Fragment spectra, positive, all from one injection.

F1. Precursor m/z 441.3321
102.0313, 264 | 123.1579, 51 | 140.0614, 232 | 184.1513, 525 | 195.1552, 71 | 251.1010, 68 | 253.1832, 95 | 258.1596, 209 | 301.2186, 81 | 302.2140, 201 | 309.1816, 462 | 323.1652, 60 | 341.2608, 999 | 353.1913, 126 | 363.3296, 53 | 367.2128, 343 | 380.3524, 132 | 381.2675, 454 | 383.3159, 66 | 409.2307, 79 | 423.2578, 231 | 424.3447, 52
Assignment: Ion formula probably C24H45N2O5+. A better scan would help confirm this. Eluted at 5.2 min.

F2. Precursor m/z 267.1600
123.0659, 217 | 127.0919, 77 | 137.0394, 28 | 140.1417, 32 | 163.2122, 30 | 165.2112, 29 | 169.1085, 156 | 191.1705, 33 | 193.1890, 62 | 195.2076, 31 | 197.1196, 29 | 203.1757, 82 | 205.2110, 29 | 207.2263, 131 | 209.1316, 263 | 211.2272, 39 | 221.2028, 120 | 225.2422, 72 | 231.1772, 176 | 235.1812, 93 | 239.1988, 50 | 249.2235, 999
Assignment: Ion formula C15H23O4+; adduct and structure open. A better scan would help confirm this. Some main peaks are unassigned, so the spectrum may be mixed. Eluted at 5.2 min.

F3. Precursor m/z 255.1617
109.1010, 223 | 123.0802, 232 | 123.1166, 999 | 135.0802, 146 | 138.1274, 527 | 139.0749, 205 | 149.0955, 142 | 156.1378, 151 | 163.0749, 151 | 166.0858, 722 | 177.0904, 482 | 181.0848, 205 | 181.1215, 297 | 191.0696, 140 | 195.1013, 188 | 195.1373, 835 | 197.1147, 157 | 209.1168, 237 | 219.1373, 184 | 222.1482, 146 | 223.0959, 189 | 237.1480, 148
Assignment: Fragments with one fitting formula: 138.1274 C9H16N+, 123.1166 C9H15+, 109.1010 C8H13+. No confident formula. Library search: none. Eluted at 5.3 min.

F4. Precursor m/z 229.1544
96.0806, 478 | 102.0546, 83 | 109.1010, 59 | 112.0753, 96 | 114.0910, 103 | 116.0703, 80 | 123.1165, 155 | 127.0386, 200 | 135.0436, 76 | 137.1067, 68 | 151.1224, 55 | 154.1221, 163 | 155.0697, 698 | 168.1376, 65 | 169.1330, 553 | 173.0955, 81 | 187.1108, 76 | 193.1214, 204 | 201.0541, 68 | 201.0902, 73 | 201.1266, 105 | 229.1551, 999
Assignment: Ion C11H21N2O3+, likely [M+H]+ of C11H20N2O3; structure open. Eluted at 5.4 min.
Fragment ions: m/z 96.0806 C6H10N+; m/z 102.0546 C4H8NO2+; m/z 109.1010 C8H13+; m/z 112.0753 C6H10NO+; m/z 114.0910 C6H12NO+; m/z 116.0703 C5H10NO2+; m/z 123.1165 C9H15+; m/z 127.0386 C6H7O3+; m/z 137.1067 C8H13N2+ (loss of C3H8O3); m/z 151.1224 C9H15N2+ (loss of C2H6O3); m/z 154.1221 C9H16NO+ (loss of C2H5NO2); m/z 155.0697 C8H11O3+ (loss of C3H10N2); m/z 168.1376 C10H18NO+ (loss of CH3NO2); m/z 169.1330 C9H17N2O+ (loss of C2H4O2); m/z 229.1551 C11H21N2O3+ precursor

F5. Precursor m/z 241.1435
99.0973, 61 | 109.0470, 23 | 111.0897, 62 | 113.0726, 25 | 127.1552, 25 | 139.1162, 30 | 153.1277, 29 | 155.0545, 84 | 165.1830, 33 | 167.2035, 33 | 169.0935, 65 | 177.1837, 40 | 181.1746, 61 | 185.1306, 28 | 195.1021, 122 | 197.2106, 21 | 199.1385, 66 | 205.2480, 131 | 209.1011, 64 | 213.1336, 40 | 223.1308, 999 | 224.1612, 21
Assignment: Ion formula probably C13H21O4+. The call may need more than this one scan. Eluted at 5.7 min.
Fragment ions: m/z 195.1021 C11H15O3+ (loss of C2H6O); m/z 223.1308 C13H19O3+ (loss of H2O)

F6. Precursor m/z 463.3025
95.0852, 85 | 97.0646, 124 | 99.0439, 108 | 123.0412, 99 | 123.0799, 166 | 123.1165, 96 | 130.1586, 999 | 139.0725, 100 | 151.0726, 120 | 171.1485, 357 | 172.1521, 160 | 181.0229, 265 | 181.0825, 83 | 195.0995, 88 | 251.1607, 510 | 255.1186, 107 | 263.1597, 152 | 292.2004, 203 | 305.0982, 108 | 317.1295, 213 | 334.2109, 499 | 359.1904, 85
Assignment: Fragments with one fitting formula: 130.1586 C8H20N+, 123.1165 C9H15+, 95.0852 C7H11+. No confident formula. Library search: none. Eluted at 5.8 min.

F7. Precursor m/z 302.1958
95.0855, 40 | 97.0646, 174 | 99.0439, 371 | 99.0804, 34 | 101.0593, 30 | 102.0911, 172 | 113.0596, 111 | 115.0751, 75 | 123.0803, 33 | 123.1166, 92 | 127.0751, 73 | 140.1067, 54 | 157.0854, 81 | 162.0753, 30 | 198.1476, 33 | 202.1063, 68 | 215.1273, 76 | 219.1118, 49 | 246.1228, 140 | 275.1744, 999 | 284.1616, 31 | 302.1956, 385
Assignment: Ion formula probably C15H28NO5+. The call may need more than this one scan. Eluted at 6.1 min.
Fragment ions: m/z 95.0855 C7H11+; m/z 97.0646 C6H9O+; m/z 99.0439 C5H7O2+; m/z 113.0596 C6H9O2+; m/z 115.0751 C6H11O2+; m/z 123.1166 C9H15+; m/z 127.0751 C7H11O2+; m/z 157.0854 C8H13O3+; m/z 202.1063 C9H16NO4+; m/z 215.1273 C11H19O4+ (loss of C4H9NO); m/z 302.1956 C15H28NO5+ precursor

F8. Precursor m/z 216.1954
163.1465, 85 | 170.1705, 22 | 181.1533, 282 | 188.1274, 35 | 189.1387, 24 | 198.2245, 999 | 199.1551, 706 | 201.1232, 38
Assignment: Ion formula probably C12H26NO2+. Some main peaks are unassigned, so the spectrum may be mixed. Eluted at 6.1 min.

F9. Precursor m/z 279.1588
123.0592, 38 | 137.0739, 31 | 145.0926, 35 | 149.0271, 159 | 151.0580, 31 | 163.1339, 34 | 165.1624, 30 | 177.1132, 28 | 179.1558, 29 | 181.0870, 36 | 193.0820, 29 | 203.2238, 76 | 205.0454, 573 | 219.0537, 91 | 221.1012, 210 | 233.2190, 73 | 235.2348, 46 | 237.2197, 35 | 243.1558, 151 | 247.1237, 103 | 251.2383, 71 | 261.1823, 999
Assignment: Ion formula C16H23O4+; adduct and structure open. A better scan would help confirm this. Some main peaks are unassigned, so the spectrum may be mixed. Eluted at 6.2 min.

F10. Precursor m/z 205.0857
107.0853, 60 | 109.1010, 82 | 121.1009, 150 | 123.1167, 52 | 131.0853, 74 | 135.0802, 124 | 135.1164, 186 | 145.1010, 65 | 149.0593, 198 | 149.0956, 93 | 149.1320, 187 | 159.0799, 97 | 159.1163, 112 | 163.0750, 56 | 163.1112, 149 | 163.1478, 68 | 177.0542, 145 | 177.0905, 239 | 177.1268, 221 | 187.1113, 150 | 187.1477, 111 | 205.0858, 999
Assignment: Ion formula probably C12H13O3+. Eluted at 7.2 min.
Ranked candidates for C12H14O4 [M+H-H2O]+: 4-(4-ethoxyphenyl)-4-oxobutanoic acid, CCOc1ccc(C(=O)CCC(=O)O)cc1, p=17%; something else, p=83%
Fragment ions: m/z 107.0853 C8H11+ (loss of C4H2O3); m/z 121.1009 C9H13+ (loss of C3O3); m/z 131.0853 C10H11+ (loss of C2H2O3); m/z 135.0802 C9H11O+ (loss of C3H2O2); m/z 149.0593 C9H9O2+ (loss of C3H4O); m/z 149.0956 C10H13O+ (loss of C2O2); m/z 159.0799 C11H11O+ (loss of CH2O2); m/z 163.0750 C10H11O2+ (loss of C2H2O); m/z 177.0542 C10H9O3+ (loss of C2H4); m/z 177.0905 C11H13O2+ (loss of CO); m/z 205.0858 C12H13O3+ precursor

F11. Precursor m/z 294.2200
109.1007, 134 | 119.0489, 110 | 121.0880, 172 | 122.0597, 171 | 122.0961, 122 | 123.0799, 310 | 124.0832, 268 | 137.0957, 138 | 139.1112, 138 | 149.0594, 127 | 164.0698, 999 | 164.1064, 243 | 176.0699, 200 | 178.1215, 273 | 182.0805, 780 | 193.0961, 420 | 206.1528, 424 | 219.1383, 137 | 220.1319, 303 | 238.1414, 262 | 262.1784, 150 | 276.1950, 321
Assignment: Fragments with one fitting formula: 122.0961 C8H12N+, 109.1007 C8H13+. No confident formula. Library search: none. Eluted at 7.4 min.

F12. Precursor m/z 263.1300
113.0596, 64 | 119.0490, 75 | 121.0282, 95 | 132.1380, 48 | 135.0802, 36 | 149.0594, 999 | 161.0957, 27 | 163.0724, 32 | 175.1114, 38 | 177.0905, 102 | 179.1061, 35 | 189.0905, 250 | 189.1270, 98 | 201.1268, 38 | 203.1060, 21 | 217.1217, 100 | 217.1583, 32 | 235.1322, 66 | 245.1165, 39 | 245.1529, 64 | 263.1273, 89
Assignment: Ion C15H19O4+, likely [M+H]+ of C15H18O4; structure open. Eluted at 7.5 min.
Fragment ions: m/z 113.0596 C6H9O2+; m/z 119.0490 C8H7O+; m/z 121.0282 C7H5O2+; m/z 149.0594 C9H9O2+; m/z 177.0905 C11H13O2+ (loss of C4H6O2); m/z 189.0905 C12H13O2+ (loss of C3H6O2); m/z 189.1270 C13H17O+ (loss of C2H2O3); m/z 217.1217 C14H17O2+ (loss of CH2O2); m/z 235.1322 C14H19O3+ (loss of CO); m/z 263.1273 C15H19O4+ precursor

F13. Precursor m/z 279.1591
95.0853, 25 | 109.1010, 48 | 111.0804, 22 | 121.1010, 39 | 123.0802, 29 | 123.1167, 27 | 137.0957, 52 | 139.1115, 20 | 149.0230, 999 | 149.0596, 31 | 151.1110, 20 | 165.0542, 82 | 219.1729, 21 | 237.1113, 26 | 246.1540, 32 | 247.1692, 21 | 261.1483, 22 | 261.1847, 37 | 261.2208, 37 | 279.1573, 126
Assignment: Ion C16H23O4+, likely [M+H]+ of C16H22O4; structure open. Likely class: Benzene and substituted derivatives. Eluted at 8.2 min.
Ranked candidates for C16H22O4 [M+H]+: Dibutyl phthalate, CCCCOC(=O)c1ccccc1C(=O)OCCCC, p=26%; Diisobutyl phthalate, CC(C)COC(=O)c1ccccc1C(=O)OCC(C)C, p=12%; Octyl hydrogen phthalate, CCCCCCCCOC(=O)c1ccccc1C(=O)O, p=9%; MEHP, CCCCC(CC)COC(=O)c1ccccc1C(=O)O, p=5%; something else, p=48%
Fragment ions: m/z 109.1010 C8H13+; m/z 137.0957 C9H13O+; m/z 149.0230 C8H5O3+; m/z 165.0542 C9H9O3+; m/z 279.1573 C16H23O4+ precursor

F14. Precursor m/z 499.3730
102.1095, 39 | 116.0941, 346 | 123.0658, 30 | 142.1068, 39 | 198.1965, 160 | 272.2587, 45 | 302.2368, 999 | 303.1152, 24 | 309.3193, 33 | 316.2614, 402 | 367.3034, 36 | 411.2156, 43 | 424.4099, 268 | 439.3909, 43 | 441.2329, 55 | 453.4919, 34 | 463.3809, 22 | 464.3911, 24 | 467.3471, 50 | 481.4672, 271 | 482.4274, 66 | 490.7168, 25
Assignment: Ion formula C27H51N2O6+; adduct and structure open. A better scan would help confirm this. Eluted at 8.7 min.

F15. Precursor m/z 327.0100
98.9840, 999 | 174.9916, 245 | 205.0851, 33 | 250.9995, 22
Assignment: Ion formula probably C9H19Cl3O4P+. Eluted at 8.9 min.
Ranked candidates for C9H18Cl3O4P [M+H]+: Tris(2-chloropropyl) phosphate, CC(Cl)COP(=O)(OCC(C)Cl)OCC(C)Cl, p=19%; Tris(1-chloro-2-propyl)phosphate, CC(CCl)OP(=O)(OC(C)CCl)OC(C)CCl, p=17%; bis(1-chloropropan-2-yl) 2-chloropropyl phosphate, CC(Cl)COP(=O)(OC(C)CCl)OC(C)CCl, p=6%; 1-chloropropan-2-yl bis(2-chloropropyl) phosphate, CC(Cl)COP(=O)(OCC(C)Cl)OC(C)CCl, p=4%; Tris(3-chloropropyl) phosphate, O=P(OCCCCl)(OCCCCl)OCCCCl, p=4%; something else, p=50%

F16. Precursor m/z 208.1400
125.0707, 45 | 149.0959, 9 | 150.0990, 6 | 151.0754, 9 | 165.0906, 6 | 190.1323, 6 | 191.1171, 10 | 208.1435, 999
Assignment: Tentative formulas, best first: C9H19N3NaO+ 0.12. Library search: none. Eluted at 8.9 min.

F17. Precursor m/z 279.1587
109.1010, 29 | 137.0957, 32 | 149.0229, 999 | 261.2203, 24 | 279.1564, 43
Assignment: Tentatively Dibutyl phthalate, CCCCOC(=O)c1ccccc1C(=O)OCCCC or a related isomer (C16H22O4, [M+H]+). Likely class: Benzene and substituted derivatives. Eluted at 9.3 min.
Ranked candidates for C16H22O4 [M+H]+: Dibutyl phthalate, CCCCOC(=O)c1ccccc1C(=O)OCCCC, p=52%; Diisobutyl phthalate, CC(C)COC(=O)c1ccccc1C(=O)OCC(C)C, p=7%; MEHP, CCCCC(CC)COC(=O)c1ccccc1C(=O)O, p=5%; something else, p=36%
Fragment ions: m/z 149.0229 C8H5O3+; m/z 279.1564 C16H23O4+ precursor

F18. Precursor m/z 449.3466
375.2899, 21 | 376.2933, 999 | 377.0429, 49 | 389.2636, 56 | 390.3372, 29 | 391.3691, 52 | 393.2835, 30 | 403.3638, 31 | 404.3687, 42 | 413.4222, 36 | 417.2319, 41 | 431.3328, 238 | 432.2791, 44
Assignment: Tentative formulas, best first: C24H49O7+ 0.80; C25H45N4O3+ 0.19. If right, neutral C24H48O7, [M+H]+. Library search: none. Eluted at 9.3 min.

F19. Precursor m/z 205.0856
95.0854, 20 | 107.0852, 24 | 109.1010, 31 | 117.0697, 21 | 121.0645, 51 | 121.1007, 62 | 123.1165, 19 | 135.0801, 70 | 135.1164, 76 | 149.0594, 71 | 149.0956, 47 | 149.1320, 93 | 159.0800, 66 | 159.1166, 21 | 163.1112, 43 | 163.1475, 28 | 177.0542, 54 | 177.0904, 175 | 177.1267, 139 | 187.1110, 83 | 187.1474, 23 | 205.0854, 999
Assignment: Ion formula probably C12H13O3+. Eluted at 9.4 min.
Ranked candidates for C12H14O4 [M+H-H2O]+: 4-(4-ethoxyphenyl)-4-oxobutanoic acid, CCOc1ccc(C(=O)CCC(=O)O)cc1, p=17%; something else, p=83%
Fragment ions: m/z 107.0852 C8H11+ (loss of C4H2O3); m/z 117.0697 C9H9+ (loss of C3H4O3); m/z 121.0645 C8H9O+ (loss of C4H4O2); m/z 121.1007 C9H13+ (loss of C3O3); m/z 135.0801 C9H11O+ (loss of C3H2O2); m/z 149.0594 C9H9O2+ (loss of C3H4O); m/z 149.0956 C10H13O+ (loss of C2O2); m/z 159.0800 C11H11O+ (loss of CH2O2); m/z 177.0542 C10H9O3+ (loss of C2H4); m/z 177.0904 C11H13O2+ (loss of CO); m/z 205.0854 C12H13O3+ precursor

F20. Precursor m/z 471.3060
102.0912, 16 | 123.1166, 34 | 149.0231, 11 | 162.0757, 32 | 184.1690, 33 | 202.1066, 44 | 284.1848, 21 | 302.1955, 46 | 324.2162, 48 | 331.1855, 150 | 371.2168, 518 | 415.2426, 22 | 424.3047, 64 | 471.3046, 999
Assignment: Ion formula probably C24H43N2O7+. Eluted at 9.7 min.
Fragment ions: m/z 123.1166 C9H15+; m/z 162.0757 C6H12NO4+; m/z 184.1690 C11H22NO+; m/z 202.1066 C9H16NO4+; m/z 284.1848 C15H26NO4+; m/z 302.1955 C15H28NO5+; m/z 324.2162 C18H30NO4+; m/z 331.1855 C15H27N2O6+; m/z 371.2168 C18H31N2O6+; m/z 415.2426 C20H35N2O7+ (loss of C4H8); m/z 471.3046 C24H43N2O7+ precursor

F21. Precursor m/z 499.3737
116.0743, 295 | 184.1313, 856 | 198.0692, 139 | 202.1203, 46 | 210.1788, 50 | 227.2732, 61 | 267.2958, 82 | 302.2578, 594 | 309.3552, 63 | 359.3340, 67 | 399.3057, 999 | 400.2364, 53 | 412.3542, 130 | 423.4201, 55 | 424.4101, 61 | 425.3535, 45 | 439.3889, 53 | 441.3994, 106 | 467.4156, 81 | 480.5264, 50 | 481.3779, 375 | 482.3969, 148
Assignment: Ion formula C27H51N2O6+; adduct and structure open. A better scan would help confirm this. Eluted at 9.8 min.

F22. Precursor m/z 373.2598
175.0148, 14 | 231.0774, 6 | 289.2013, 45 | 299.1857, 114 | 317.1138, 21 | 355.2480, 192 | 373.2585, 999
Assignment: Mass differences fit H2O to 355.2480. Tentative formulas, best first: C20H37O6+ 0.67; C21H33N4O2+ 0.20. If right, neutral C20H36O6, [M+H]+. Assuming C20H37O6+: assigned ions: 355.2480 C20H35O5+, 299.1857 C16H27O5+, 289.2013 C15H29O5+. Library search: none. Eluted at 10.0 min.

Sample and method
Organism or sample type: Homo sapiens
Instrument: LTQ Orbitrap Velos
Time: 48 h
Method: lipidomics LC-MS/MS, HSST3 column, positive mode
Treatment: icMERS-CoV infection
Material: primary lung fibroblasts
Project: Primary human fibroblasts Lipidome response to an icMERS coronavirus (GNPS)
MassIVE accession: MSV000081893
